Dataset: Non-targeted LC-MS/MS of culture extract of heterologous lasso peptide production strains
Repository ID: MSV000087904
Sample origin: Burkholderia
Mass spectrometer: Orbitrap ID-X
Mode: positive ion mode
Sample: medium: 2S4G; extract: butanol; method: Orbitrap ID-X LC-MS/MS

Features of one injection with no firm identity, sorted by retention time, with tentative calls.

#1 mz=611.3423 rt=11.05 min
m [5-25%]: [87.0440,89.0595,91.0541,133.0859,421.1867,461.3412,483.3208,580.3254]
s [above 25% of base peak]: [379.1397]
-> Low-mass fragments fit 133.0859 C6H13O3+, 91.0541 C7H7+, 89.0595 C4H9O2+, 87.0440 C4H7O2+. No formula scored well. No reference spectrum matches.

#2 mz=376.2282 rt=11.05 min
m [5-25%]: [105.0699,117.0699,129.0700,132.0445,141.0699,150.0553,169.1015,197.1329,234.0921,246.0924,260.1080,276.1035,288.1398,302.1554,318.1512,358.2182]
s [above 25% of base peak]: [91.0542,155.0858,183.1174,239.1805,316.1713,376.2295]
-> Likely calcium adduct ion: CaC18H39NO2Cl+.

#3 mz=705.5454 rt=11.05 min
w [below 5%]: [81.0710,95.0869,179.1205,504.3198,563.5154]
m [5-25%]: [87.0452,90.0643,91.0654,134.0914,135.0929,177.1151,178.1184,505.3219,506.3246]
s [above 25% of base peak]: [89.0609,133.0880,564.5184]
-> Ion formula probably C34H77N2O12+. This ion alone may not settle the call.

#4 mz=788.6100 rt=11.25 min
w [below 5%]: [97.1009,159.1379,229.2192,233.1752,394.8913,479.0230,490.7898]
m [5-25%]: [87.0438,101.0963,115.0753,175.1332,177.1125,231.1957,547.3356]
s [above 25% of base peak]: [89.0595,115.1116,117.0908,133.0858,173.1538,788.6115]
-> Ion C40H86NO13+, likely [M+NH4]+ of C40H82O13; structure open. This scan alone may not settle the call.
Peak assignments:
  788.6115 precursor
  233.1752 C12H25O4+
  231.1957 C13H27O3+
  177.1125 C8H17O4+
  175.1332 C9H19O3+
  173.1538 C10H21O2+
  133.0858 C6H13O3+
  117.0908 C6H13O2+
  115.1116 C7H15O+
  115.0753 C6H11O2+
  101.0963 C6H13O+
  89.0595 C4H9O2+
  87.0438 C4H7O2+
Candidates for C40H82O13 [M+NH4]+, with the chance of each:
  CCCCCCCCCCCCCCCCOCCOCCOCCOCCOCCOCCOCCOCCOCCOCCOCCOCCO, p=0.32
  CCCCCCCCC(CCCCCC)COCCOCCOCCOCCOCCOCCOCCOCCOCCOCCOCCOCCO, p=0.04
  other, p=0.64

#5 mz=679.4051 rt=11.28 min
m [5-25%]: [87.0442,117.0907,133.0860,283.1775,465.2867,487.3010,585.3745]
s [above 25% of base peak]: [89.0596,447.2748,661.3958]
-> Ion C35H60NaO11+, likely [M+Na]+ of C35H60O11; structure open.
Peak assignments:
  585.3745 C33H54NaO7+ loss of C2H6O4
  465.2867 C26H41O7+
  447.2748 C26H39O6+
  133.0860 C6H13O3+
  117.0907 C6H13O2+
  89.0596 C4H9O2+
  87.0442 C4H7O2+
Candidates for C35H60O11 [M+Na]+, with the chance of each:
  Monensin B, COC(C(C)C(=O)O)C(C)C1OC2(CCC(C)(C3CCC(C)(C4OC(C5OC(O)(CO)C(C)CC5C)CC4C)O3)O2)CC(O)C1C, p=0.27
  CCC1(C2OC(C3OC(O)(CO)C(C)CC3C)CC2C)CCC(C2(C)CCC3(CC(O)C(C)C(C(C)C(O)C(C)C(=O)O)O3)O2)O1, p=0.03
  other, p=0.70

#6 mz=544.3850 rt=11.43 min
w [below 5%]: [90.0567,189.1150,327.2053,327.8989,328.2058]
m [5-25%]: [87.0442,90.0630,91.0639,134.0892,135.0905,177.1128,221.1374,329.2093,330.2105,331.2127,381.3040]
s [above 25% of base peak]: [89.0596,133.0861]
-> Ion formula probably C29H54NO8+.
Peak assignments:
  331.2127 C17H31O6+
  87.0442 C4H7O2+

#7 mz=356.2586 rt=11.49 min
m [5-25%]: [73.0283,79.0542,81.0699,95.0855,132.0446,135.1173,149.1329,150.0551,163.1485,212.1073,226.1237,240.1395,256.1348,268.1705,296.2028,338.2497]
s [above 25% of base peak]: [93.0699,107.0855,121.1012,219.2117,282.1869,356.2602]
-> Ion formula probably C23H34NO2+.
Peak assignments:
  356.2602 precursor
  268.1705 C18H22NO+ loss of C5H12O
  226.1237 C15H16NO+
  219.2117 C16H27+
  212.1073 C14H14NO+
  163.1485 C12H19+
  150.0551 C8H8NO2+
  149.1329 C11H17+
  135.1173 C10H15+
  132.0446 C8H6NO+
  121.1012 C9H13+
  107.0855 C8H11+
  95.0855 C7H11+
  93.0699 C7H9+
  81.0699 C6H9+
  79.0542 C6H7+
  73.0283 C3H5O2+
Candidates, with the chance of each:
  Cyanoketone, CC1(C)C(=O)C(C#N)CC2(C)C1=CCC1C2CCC2(C)C1CCC2(C)O as [M+H]+, p=0.07
  Azastene, CC1(C)C2=CCC3C(CCC4(C)C3CCC4(C)O)C2(C)Cc2cnoc21 as [M+H]+, p=0.05
  CC1(C)CCCC2(C)C1CCC(C)(O)C2CCOC(=O)Nc1ccccc1 as [M+H-H2O]+, p=0.04
  other, p=0.84

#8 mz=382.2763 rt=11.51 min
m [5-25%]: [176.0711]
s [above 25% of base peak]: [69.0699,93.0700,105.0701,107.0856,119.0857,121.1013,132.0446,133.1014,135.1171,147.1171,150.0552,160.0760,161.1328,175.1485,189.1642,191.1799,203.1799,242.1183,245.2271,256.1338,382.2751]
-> Ion C25H36NO2+, likely [M+H]+ of C25H35NO2; structure open.
Peak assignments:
  382.2751 precursor
  256.1338 C16H18NO2+
  245.2271 C18H29+
  242.1183 C15H16NO2+
  203.1799 C15H23+
  191.1799 C14H23+
  189.1642 C14H21+
  176.0711 C10H10NO2+
  175.1485 C13H19+
  161.1328 C12H17+
  160.0760 C10H10NO+
  150.0552 C8H8NO2+
  147.1171 C11H15+
  135.1171 C10H15+
  133.1014 C10H13+
  132.0446 C8H6NO+
  121.1013 C9H13+
  119.0857 C9H11+
  107.0856 C8H11+
  105.0701 C8H9+
  93.0700 C7H9+
  69.0699 C5H9+
